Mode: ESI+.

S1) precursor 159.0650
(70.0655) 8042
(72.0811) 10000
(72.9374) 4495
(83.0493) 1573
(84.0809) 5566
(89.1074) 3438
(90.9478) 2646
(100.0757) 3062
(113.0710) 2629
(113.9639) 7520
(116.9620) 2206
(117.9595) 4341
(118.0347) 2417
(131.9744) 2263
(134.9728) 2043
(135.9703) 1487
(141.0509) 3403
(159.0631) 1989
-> By mass alone: 113.0710 C5H9N2O+, 83.0493 C5H7O+. RT = 0.2 min

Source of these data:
Organism or sample type: Rattus norvegicus
Instrument: Q Exactive
Study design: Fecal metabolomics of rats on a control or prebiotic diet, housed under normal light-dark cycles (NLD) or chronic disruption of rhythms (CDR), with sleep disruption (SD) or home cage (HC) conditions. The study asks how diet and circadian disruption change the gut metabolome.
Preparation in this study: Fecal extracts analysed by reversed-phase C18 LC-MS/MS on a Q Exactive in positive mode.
Material: feces
Setting: chronic disruption of rhythms
Treatment: control diet
Study: ONR Primary - Rat - fecal
Keywords: ONR, Stool, metabolomics, sleep, GNPS
